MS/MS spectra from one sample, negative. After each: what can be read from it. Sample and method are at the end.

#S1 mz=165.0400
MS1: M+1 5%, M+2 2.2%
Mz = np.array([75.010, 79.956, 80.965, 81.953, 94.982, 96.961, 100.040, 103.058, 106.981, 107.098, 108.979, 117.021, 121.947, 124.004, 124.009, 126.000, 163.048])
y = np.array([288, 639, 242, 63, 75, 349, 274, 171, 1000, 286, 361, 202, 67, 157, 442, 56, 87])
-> Best ion formula, uncertain: C5H9O6-. Much of the strong signal is not assigned to this ion. RT 46 s. CE 15.

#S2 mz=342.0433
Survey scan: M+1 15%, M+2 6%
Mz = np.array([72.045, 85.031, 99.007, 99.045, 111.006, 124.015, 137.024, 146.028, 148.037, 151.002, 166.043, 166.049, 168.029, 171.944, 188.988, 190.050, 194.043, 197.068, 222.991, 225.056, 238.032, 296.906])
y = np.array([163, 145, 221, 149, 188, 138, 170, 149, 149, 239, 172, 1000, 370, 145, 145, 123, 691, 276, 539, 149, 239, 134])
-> Formula candidates: C9H16N3O7S2-, score 0.24. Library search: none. RT 74 s. CE 15.

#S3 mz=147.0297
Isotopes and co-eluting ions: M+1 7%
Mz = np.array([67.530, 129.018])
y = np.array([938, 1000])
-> Best ion formula, uncertain: C5H7O5-. A better scan would help confirm this. RT 76 s. CE 15.

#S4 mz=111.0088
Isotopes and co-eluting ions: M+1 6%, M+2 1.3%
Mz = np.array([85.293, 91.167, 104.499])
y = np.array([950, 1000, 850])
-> Best ion formula, uncertain: C5H3O3-. A better scan would help confirm this. Much of the strong signal is not assigned to this ion. RT 79 s. CE 15.

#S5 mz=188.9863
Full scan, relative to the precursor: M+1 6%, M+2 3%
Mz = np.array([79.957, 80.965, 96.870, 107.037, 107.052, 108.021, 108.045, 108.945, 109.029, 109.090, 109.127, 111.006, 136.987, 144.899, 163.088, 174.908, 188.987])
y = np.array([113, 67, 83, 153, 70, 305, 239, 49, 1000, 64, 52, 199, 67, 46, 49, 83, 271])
assignment = ["", "HO3S-", "", "", "", "", "", "", "C6H5O2- (SO3 lost)", "", "", "", "", "", "", "", "C6H5O5S- (precursor)"]
-> C6H5O5S-; most likely C6H6O5S as [M-H]-. No structure assigned. A better scan would help confirm this. RT 84 s. CE 15.
Ranked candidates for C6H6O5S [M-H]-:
  Dobesilic acid, O=S(=O)(O)c1cc(O)ccc1O, p=35%
  Quinol sulfate, O=S(=O)(O)Oc1ccc(O)cc1, p=9%
  2,3-dihydroxybenzenesulfonic acid, O=S(=O)(O)c1cccc(O)c1O, p=4%
  other, p=52%

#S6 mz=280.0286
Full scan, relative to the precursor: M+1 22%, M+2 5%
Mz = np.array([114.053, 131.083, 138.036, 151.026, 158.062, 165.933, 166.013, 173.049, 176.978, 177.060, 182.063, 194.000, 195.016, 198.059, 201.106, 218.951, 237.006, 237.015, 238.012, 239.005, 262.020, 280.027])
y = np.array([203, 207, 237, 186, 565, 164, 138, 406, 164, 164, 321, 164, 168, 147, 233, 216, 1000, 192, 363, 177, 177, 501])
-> Mass differences fit H2O to 262.020. Formula: undetermined. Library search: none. RT 91 s. CE 15.

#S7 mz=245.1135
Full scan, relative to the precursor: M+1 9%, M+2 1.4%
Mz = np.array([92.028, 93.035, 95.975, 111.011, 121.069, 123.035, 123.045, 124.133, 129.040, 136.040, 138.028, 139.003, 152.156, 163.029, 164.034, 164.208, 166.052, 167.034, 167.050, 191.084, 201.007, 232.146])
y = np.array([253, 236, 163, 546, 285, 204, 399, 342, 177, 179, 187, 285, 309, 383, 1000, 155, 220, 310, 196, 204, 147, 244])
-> Best ion formula, uncertain: C10H17N2O5-. The call may need more than this one scan. RT 107 s. CE 15.

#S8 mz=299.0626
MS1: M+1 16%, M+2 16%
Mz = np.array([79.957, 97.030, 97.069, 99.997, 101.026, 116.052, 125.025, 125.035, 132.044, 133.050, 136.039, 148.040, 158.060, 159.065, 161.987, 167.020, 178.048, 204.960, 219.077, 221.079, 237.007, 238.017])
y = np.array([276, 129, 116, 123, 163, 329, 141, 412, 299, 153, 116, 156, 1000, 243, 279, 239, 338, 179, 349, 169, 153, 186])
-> Best ion formula, uncertain: C10H11N4O7-. A better scan would help confirm this. RT 110 s. CE 15.

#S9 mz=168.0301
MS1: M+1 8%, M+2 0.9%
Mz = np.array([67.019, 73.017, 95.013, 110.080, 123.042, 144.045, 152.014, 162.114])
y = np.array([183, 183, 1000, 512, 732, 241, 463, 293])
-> C7H6NO4-; most likely C7H7NO4 as [M-H]-. No structure assigned. Much of the strong signal is not assigned to this ion. RT 119 s. CE 15.

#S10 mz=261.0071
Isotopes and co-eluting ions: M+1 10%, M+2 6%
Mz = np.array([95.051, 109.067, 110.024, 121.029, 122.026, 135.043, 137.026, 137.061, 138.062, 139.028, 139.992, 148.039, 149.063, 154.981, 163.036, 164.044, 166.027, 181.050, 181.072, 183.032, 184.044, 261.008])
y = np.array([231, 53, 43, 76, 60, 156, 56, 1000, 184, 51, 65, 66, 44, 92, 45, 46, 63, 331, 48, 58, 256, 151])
assignment = ["C6H7O-", "C7H9O-", "", "C7H5O2-", "", "", "", "C8H9O2-", "", "", "", "", "", "", "", "", "", "C9H9O4- (SO3 lost)", "", "", "", "C9H9O7S- (precursor)"]
-> C9H9O7S-; most likely C9H10O7S as [M-H]-. No structure assigned. RT 122 s. CE 15.

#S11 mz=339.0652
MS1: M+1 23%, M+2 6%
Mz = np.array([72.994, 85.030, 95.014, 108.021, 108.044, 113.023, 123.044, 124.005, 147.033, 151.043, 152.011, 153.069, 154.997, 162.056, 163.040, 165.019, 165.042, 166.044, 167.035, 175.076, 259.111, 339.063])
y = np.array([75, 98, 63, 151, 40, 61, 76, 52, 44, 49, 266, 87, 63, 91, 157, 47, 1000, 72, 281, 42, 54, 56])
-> Formula candidates: C14H15N2O6S-, score 0.66. Top candidate: [M-H]- of C14H16N2O6S. If C14H15N2O6S-: peaks explained: 259.111 C14H15N2O3-, 175.076 C11H11O2-, 167.035 C8H7O4-, 165.042 C5H9O6-, 165.019 C8H5O4-, 163.040 C9H7O3-, 162.056 C9H8NO2-, 123.044 C7H7O2-, 113.023 C5H5O3-, 95.014 C5H3O2-, 85.030 C4H5O2-, 72.994 C2HO3-. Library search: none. RT 122 s. CE 15.

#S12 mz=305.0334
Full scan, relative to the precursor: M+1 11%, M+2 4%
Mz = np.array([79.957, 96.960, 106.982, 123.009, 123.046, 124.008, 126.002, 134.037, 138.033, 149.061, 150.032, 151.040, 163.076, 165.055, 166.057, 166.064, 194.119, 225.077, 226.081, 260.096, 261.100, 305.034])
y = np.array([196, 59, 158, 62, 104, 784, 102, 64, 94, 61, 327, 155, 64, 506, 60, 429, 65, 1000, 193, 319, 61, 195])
assignment = ["", "HO4S-", "C2H3O3S-", "", "C7H7O2-", "", "", "", "", "C9H9O2-", "", "C8H7O3-", "C10H11O2-", "C9H9O3-", "", "", "", "C11H13O5- (SO3 lost)", "", "", "", "C11H13O8S- (precursor)"]
-> Best ion formula, uncertain: C11H13O8S-. RT 130 s. CE 15.

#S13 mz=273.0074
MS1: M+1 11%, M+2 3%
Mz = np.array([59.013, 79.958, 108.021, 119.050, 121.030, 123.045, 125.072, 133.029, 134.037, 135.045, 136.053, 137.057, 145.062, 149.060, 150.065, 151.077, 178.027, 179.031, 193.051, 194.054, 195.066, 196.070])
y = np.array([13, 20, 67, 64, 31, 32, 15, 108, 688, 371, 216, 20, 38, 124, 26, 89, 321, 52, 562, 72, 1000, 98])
assignment = ["", "", "", "C8H7O-", "", "", "", "C8H5O2-", "", "C8H7O2-", "", "", "", "C9H9O2-", "", "", "", "", "C10H9O4- (SO3 lost)", "", "", ""]
-> C10H9O7S-; most likely C10H10O7S as [M-H]-. No structure assigned. Likely class: Cinnamic acids and derivatives. RT 133 s. CE 15.
Ranked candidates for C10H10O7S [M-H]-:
  ferulic acid 4-sulfate, COc1cc(C=CC(=O)O)ccc1OS(=O)(=O)O, p=34%
  Isoferulic acid 3-sulfate, COc1ccc(C=CC(=O)O)cc1OS(=O)(=O)O, p=5%
  COc1ccc(C=CC(=O)O)c(OS(=O)(=O)O)c1 (in silico), p=5%
  other, p=56%

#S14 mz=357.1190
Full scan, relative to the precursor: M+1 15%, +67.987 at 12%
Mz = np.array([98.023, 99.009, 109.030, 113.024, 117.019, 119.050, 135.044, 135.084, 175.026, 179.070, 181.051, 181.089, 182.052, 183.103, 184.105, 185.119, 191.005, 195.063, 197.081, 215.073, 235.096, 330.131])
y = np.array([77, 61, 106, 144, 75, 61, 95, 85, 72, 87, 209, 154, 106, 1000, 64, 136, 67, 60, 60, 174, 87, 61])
assignment = ["", "C4H3O3-", "C6H5O2-", "C5H5O3-", "C4H5O4-", "C8H7O-", "", "", "C6H7O6-", "C10H11O3-", "C9H9O4-", "", "", "C10H15O3-", "", "C10H17O3-", "", "", "C10H13O4-", "C13H11O3-", "C13H15O4-", ""]
-> Best ion formula, uncertain: C16H21O9-. This ion alone may not settle the call. RT 139 s. CE 15.

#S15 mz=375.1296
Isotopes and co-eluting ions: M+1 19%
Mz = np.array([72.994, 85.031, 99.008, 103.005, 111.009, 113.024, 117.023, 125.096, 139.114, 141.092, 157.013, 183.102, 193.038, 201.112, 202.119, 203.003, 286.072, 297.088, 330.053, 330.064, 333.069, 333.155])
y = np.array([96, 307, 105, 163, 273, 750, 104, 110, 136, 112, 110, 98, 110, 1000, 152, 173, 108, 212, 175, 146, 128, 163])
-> Best ion formula, uncertain: C16H23O10-. RT 140 s. CE 15.

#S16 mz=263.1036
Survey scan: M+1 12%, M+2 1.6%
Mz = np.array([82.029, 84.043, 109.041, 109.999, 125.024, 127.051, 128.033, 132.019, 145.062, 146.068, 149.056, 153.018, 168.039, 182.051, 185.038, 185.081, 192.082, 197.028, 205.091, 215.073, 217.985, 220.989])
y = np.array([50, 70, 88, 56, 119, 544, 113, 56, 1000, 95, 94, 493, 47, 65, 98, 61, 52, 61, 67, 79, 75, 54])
assignment = ["C4H4NO-", "", "C5H5N2O-", "", "C6H5O3-", "C5H7N2O2-", "", "", "C5H9N2O3-", "", "C4H9N2O4-", "C7H5O4-", "", "", "", "C9H13O4- (C4H2N2 lost)", "", "", "", "", "", ""]
-> [M-H]- of C13H16N2O4; probably Phenylacetylglutamine, NC(=O)CCC(NC(=O)Cc1ccccc1)C(=O)O or a near isomer. Likely class: Carboxylic acids and derivatives. RT 148 s. CE 15.
Ranked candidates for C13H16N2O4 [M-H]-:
  Phenylacetylglutamine, NC(=O)CCC(NC(=O)Cc1ccccc1)C(=O)O, p=24%
  Phenylacetylisoglutamine, NC(=O)C(CCC(=O)O)NC(=O)Cc1ccccc1, p=16%
  other, p=60%

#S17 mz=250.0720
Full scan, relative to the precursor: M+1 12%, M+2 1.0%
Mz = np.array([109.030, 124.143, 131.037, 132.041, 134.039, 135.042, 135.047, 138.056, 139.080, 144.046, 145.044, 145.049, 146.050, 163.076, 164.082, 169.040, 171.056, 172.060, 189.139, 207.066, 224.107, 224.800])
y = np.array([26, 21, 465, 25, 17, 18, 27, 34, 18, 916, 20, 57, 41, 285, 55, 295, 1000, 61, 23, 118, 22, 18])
assignment = ["", "", "", "", "", "", "", "", "", "C9H6NO-", "", "", "", "C10H11O2- (C2HNO3 lost)", "", "", "", "", "", "C11H11O4- (HNCO lost)", "", ""]
-> Best ion formula, uncertain: C12H12NO5-. RT 148 s. CE 15.

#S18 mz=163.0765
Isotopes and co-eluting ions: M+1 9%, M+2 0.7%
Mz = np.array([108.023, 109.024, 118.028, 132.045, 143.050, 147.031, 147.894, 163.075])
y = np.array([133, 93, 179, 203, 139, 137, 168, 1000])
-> Best ion formula, uncertain: C10H11O2-. RT 151 s. CE 15.

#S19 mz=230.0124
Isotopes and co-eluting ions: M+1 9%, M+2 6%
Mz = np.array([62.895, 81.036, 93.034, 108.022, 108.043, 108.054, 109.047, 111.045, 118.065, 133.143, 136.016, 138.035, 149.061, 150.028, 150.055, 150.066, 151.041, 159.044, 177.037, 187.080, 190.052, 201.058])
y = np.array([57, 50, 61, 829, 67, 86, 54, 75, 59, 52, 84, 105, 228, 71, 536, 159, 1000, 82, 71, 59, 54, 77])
assignment = ["", "", "C6H5O-", "", "", "", "", "C6H7O2-", "", "", "", "", "", "", "C8H8NO2- (SO3 lost)", "", "C8H7O3- (HNO2S lost)", "", "", "", "", ""]
-> Best ion formula, uncertain: C8H8NO5S-. RT 155 s. CE 15.

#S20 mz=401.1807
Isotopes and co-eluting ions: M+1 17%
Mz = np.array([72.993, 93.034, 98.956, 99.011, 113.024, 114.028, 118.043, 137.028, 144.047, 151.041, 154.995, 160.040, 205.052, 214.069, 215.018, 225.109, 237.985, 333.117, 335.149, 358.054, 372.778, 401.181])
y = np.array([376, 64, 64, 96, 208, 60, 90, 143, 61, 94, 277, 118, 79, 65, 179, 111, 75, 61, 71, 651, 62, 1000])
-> Best ion formula, uncertain: C19H29O9-. RT 157 s. CE 15.

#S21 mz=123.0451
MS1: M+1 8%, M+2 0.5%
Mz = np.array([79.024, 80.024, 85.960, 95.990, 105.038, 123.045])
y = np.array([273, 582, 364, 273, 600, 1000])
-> C7H7O2-; most likely C7H8O2 as [M-H]-. No structure assigned. RT 168 s. CE 15.

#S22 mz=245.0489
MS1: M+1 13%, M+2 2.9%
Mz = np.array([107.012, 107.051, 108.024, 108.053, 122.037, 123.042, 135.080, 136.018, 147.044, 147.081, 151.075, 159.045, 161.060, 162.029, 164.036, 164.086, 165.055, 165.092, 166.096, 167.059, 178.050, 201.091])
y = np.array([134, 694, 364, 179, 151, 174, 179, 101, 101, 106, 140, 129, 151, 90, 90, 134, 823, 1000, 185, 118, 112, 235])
assignment = ["", "C7H7O-", "", "", "", "", "", "", "C9H7O2- (CH6O3S lost)", "C10H11O- (H2O4S lost)", "", "C10H7O2- (H6O3S lost)", "C10H9O2- (H4O3S lost)", "", "", "", "C9H9O3- (CH4O2S lost)", "C10H13O2- (SO3 lost)", "", "", "", ""]
-> C10H13O5S-; most likely C10H14O5S as [M-H]-. No structure assigned. Likely class: Organic sulfuric acids and derivatives. A better scan would help confirm this. RT 177 s. CE 15.

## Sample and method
Mass spectrometer: Waters SYNAPT G2-S
